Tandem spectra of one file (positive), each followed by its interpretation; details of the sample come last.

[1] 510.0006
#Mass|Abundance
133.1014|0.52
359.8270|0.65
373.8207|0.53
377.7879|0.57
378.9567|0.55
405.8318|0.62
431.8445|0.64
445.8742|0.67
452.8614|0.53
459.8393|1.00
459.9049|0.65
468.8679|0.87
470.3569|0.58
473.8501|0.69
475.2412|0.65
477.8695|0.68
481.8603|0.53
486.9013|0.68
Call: Likely inorganic or metal-containing ion. Elutes at 19 s.

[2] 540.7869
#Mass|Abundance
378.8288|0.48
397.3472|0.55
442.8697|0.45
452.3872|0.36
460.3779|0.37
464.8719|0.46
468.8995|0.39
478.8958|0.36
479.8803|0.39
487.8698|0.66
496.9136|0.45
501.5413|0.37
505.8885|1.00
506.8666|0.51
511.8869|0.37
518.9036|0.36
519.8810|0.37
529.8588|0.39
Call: Likely inorganic or metal-containing ion. Elutes at 49 s.

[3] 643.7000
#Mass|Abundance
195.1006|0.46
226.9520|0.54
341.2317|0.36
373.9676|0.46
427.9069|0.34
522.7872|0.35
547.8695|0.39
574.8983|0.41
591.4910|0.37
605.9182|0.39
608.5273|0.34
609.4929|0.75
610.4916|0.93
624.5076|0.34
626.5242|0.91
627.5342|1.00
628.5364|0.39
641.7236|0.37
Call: Likely inorganic or metal-containing ion. Elutes at 302 s.

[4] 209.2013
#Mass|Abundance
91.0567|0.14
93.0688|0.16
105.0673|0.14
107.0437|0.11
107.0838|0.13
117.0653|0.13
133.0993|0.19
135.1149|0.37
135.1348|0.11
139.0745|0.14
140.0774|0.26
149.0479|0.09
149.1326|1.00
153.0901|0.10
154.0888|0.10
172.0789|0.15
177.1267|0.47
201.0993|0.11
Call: Ion formula probably C13H25N2+. Elutes at 321 s.

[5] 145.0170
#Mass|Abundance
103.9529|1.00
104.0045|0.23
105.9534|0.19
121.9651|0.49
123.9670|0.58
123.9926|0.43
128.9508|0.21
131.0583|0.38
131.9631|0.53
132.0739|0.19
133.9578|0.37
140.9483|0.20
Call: Likely inorganic or metal-containing ion. Elutes at 357 s.

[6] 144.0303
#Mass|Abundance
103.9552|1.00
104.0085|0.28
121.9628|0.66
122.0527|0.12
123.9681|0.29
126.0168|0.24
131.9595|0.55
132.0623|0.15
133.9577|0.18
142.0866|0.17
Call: Likely inorganic or metal-containing ion. Elutes at 372 s.

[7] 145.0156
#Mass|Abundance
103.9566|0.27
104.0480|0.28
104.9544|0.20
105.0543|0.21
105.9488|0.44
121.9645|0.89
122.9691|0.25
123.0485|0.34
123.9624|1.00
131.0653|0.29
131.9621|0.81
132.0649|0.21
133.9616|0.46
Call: Likely inorganic or metal-containing ion. Elutes at 455 s.

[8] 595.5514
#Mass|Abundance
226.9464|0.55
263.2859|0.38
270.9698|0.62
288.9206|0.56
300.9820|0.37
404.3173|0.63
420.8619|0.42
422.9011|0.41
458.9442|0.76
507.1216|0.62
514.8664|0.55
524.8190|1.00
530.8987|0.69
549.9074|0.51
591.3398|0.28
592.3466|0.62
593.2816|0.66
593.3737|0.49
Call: Likely inorganic or metal-containing ion. Elutes at 469 s.

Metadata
Species named by the depositors: Homo sapiens
MS platform: maXis
Study design: Skin swabs from many body sites of two healthy volunteers were analysed by LC-MS/MS to map the molecular composition of the skin surface in 3D. Beauty products used by the subjects and blanks are also included.
Study: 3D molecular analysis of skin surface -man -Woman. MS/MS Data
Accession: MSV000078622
